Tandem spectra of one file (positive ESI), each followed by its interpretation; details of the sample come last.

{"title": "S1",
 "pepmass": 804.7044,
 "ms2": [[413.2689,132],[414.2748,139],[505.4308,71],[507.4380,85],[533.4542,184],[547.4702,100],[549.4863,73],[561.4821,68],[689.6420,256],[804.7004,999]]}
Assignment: Assigned ions: 689.6420 C45H85O4+, 549.4863 C35H65O4+, 547.4702 C35H63O4+, 533.4542 C34H61O4+, 507.4380 C32H59O4+, 413.2689 C26H37O4+. Tentative composition C50H94NO6+. Retention 586 s.

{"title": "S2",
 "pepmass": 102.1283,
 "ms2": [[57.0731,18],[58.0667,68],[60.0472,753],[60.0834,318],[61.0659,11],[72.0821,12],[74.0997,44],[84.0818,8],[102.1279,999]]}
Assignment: Tentative composition C6H16N+. Retention 553 s.

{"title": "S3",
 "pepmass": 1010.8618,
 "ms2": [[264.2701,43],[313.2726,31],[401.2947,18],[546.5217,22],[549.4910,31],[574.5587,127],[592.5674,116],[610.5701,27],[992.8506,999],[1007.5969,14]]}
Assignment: Fragments: 992.8506 C60H114NO9+, 592.5674 C38H74NO3+, 574.5587 C38H72NO2+. [M+H]+ of C60H115NO10; a weak lead is CCCCCCCCCCCC=CC(O)C(COC1OC(CO)C(O)C(O)C1OC(=O)CCCCCCCCCCCCCCC)NC(=O)C(O)CCCCCCCCCCCCCCCCCCCC or something close to it. Class: Sphingolipids. Retention 565 s.
Candidates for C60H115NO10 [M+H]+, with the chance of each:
- CCCCCCCCCCCCCC=CC(O)C(COC1OC(CO)C(O)C(O)C1OC(=O)CCCCCCCCCCCCCCC)NC(=O)C(O)CCCCCCCCCCCCCCCCCC (0.27)
- CCCCCCCCCCCC=CC(O)C(COC1OC(CO)C(O)C(O)C1OC(=O)CCCCCCCCCCCCCCC)NC(=O)C(O)CCCCCCCCCCCCCCCCCCCC (0.03)
- other (0.70)

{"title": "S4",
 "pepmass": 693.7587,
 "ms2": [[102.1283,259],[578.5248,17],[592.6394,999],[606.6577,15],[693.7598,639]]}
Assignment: Likely inorganic or metal-containing ion. Retention 577 s.

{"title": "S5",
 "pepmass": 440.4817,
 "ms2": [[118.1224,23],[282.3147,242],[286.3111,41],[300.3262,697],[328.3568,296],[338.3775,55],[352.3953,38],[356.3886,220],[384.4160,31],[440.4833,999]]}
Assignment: Composition C29H62NO+; not identified further. This scan alone may not settle the call. Retention 591 s.

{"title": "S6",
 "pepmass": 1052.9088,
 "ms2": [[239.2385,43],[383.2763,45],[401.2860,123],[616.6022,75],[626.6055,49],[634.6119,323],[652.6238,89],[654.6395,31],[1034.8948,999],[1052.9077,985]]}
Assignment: Assigned ions: 1034.8948 C63H120NO9+, 652.6238 C41H82NO4+, 634.6119 C41H80NO3+, 616.6022 C41H78NO2+. Ion C63H122NO10+, likely [M+H]+ of C63H121NO10; structure open. Class: Sphingolipids. Retention 587 s.
Candidates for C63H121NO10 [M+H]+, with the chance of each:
- CCCCCCCCCCCCC=CC(O)C(COC1OC(CO)C(O)C(O)C1OC(=O)CCCCCCCCCCCCCCC)NC(=O)C(O)CCCCCCCCCCCCCCCCCCCCCC (0.18)
- CCCCCCCCCCCCCC=CC(O)C(COC1OC(CO)C(O)C(O)C1OC(=O)CCCCCCCCCCCCCCC)NC(=O)C(O)CCCCCCCCCCCCCCCCCCCCC (in silico) (0.08)
- other (0.74)

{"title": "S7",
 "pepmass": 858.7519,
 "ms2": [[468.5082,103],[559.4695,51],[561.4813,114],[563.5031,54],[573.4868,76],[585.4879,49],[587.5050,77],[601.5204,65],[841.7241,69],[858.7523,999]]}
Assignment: Fragments: 841.7241 C54H97O6+, 601.5204 C39H69O4+, 587.5050 C38H67O4+, 573.4868 C37H65O4+, 563.5031 C36H67O4+, 559.4695 C36H63O4+. Composition C54H100NO6+; not identified further. Class: Glycerolipids. Retention 607 s.

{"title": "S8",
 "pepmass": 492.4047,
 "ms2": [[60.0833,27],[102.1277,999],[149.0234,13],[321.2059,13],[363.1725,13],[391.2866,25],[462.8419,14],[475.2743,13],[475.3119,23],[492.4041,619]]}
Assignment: Tentative composition C30H54NO4+. Retention 549 s.

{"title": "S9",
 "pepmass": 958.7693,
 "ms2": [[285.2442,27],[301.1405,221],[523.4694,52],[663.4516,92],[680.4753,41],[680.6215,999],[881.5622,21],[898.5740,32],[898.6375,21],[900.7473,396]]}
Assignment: Tentative composition C56H105NNaO9+. Another ion of the same compound would help confirm this. Retention 557 s.

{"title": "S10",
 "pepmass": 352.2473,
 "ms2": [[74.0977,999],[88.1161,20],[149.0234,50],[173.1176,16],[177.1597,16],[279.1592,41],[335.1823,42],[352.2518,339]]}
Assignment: Composition C20H34NO4+; not identified further. This scan alone may not settle the call. Retention 652 s.

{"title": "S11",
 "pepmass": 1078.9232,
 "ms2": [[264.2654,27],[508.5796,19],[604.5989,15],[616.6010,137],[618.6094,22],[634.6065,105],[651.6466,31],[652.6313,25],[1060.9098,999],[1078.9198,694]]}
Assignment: Peaks explained: 1060.9098 C65H122NO9+, 616.6010 C41H78NO2+. Ion C65H124NO10+, likely [M+H]+ of C65H123NO10; structure open. Class: Sphingolipids. Retention 595 s.
Candidates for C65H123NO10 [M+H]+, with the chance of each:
- CCCCCCC=CCCCCCCCCCC(=O)OC1C(OCC(NC(=O)C(O)CCCCCCCCCCCCCCCCCCCCCC)C(O)C=CCCCCCCCCCCCC)OC(CO)C(O)C1O (0.23)
- CCCCCCCCC=CCCCCCCCC(=O)OC1C(OCC(NC(=O)C(O)CCCCCCCCCCCCCCCCCCCCC)C(O)C=CCCCCCCCCCCCCC)OC(CO)C(O)C1O (in silico) (0.03)
- other (0.74)

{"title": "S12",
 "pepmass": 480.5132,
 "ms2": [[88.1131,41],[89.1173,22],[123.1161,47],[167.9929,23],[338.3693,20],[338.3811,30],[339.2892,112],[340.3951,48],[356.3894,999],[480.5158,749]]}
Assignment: Formula candidates: C32H66NO+ (score 0.87, explains 56%). The first would be C32H65NO as [M+H]+. Assuming C32H66NO+: assigned ions: 356.3894 C23H50NO+, 340.3951 C23H50N+. Retention 627 s.

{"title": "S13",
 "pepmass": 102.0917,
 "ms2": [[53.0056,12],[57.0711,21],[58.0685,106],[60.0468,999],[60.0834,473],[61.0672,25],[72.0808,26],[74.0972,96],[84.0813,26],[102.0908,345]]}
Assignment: Tentative composition C5H12NO+. Retention 583 s.

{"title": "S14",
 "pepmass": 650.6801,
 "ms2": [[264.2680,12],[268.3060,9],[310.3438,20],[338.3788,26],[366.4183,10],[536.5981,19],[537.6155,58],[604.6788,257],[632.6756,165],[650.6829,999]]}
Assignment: Likely inorganic or metal-containing ion. Retention 622 s.

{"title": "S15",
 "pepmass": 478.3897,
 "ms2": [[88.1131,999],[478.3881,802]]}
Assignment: Tentative composition C29H52NO4+. Class: Steroids and steroid derivatives. This scan alone may not settle the call. Retention 569 s.

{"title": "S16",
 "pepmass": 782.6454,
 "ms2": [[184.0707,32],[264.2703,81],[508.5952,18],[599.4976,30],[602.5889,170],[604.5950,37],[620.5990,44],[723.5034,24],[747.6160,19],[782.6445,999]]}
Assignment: Assigned ions: 747.6160 C46H83O7+, 620.5990 C40H78NO3+, 602.5889 C40H76NO2+. Ion C46H88NO8+, likely [M+H-H2O]+ of C46H89NO9; structure open. Retention 599 s.

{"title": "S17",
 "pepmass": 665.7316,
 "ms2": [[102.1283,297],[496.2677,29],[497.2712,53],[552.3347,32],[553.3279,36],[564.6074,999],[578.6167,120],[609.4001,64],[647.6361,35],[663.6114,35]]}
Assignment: Formula candidates: C44H93N2O+ (score 0.09, explains 40%). By mass alone: 102.1283 C6H16N+. Retention 556 s.

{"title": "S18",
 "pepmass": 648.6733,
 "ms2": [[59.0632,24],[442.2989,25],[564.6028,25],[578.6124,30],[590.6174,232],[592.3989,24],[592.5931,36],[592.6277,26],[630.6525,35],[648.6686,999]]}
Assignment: Likely inorganic or metal-containing ion. This scan alone may not settle the call. Retention 563 s.

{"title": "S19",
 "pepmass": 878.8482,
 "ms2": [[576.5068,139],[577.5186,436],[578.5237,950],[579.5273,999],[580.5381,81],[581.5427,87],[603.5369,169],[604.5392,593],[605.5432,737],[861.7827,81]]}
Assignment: Tentative composition C56H112NO5+. Retention 638 s.

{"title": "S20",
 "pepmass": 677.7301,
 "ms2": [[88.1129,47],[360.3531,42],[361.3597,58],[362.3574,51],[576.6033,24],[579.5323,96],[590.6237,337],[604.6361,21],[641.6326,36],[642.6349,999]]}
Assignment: Likely inorganic or metal-containing ion. Retention 564 s.

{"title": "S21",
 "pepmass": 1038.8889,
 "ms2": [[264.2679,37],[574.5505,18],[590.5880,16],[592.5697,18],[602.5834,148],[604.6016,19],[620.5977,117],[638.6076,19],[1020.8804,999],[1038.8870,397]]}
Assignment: Ion C62H120NO10+, likely [M+H]+ of C62H119NO10; structure open. Class: Sphingolipids. Retention 582 s.
Candidates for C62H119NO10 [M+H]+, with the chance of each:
- CCCCCCCCCCCCCC=CC(O)C(COC1OC(CO)C(O)C(O)C1OC(=O)CCCCCCCCCCCCCCC)NC(=O)C(O)CCCCCCCCCCCCCCCCCCCC (0.30)
- CCCCCCCCCCCC=CC(O)C(COC1OC(CO)C(O)C(O)C1OC(=O)CCCCCCCCCCCCCCC)NC(=O)C(O)CCCCCCCCCCCCCCCCCCCCCC (0.06)
- other (0.64)

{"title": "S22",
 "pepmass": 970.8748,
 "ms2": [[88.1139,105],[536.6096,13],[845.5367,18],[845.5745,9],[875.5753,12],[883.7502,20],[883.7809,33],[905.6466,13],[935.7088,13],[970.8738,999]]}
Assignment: Tentative composition C62H116NO6+. This scan alone may not settle the call. Retention 629 s.

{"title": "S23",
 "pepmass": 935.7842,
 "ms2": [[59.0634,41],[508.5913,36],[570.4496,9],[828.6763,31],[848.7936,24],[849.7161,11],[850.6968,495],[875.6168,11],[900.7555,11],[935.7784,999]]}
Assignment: Tentative composition C59H103N2O6+. Another ion of the same compound would help confirm this. Retention 595 s.

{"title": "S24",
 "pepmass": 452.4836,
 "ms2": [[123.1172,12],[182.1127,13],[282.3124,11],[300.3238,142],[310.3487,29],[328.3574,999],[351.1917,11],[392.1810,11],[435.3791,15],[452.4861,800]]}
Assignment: Formula candidates: C30H62NO+ (score 0.87, explains 62%). The first would be C30H61NO as [M+H]+. Assuming C30H62NO+: fragment formulas: 328.3574 C21H46NO+, 300.3238 C19H42NO+. Retention 604 s.

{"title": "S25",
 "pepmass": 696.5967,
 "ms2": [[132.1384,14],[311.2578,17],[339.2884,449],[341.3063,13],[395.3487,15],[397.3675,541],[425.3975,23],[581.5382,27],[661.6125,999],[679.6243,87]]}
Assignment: Tentative composition C45H78NO4+. This scan alone may not settle the call. Retention 557 s.

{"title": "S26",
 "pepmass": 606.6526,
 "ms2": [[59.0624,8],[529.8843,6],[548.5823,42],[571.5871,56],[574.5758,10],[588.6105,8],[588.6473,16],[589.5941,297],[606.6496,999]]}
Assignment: Likely inorganic or metal-containing ion. Retention 549 s.

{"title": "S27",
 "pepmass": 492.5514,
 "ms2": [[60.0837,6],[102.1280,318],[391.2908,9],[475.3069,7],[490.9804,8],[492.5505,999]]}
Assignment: Composition C34H70N+; not identified further. This scan alone may not settle the call. Retention 566 s.

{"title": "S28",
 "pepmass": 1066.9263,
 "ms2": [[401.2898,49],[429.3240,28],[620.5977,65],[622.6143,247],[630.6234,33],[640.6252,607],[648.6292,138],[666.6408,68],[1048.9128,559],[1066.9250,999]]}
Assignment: Assigned ions: 1048.9128 C64H122NO9+, 640.6252 C40H82NO4+, 622.6143 C40H80NO3+. [M+H]+ of C64H123NO10; a weak lead is CCCCCCCCCCCC=CC(O)C(COC1OC(CO)C(O)C(O)C1OC(=O)CCCCCCCCCCCCCCC)NC(=O)C(O)CCCCCCCCCCCCCCCCCCCCCCCC or something close to it. Class: Sphingolipids. Retention 593 s.

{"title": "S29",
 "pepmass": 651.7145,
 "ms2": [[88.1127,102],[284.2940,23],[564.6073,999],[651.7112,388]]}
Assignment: Likely inorganic or metal-containing ion. This scan alone may not settle the call. Retention 556 s.

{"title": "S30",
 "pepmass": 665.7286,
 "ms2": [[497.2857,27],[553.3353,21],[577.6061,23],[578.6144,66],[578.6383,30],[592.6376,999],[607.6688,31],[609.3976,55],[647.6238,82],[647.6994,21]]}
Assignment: Likely inorganic or metal-containing ion. This scan alone may not settle the call. Retention 579 s.

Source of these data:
Source: Mus musculus
Time: 24 weeks of age
Material: dorsal root ganglia
Strain: C57BL/6
Treatment: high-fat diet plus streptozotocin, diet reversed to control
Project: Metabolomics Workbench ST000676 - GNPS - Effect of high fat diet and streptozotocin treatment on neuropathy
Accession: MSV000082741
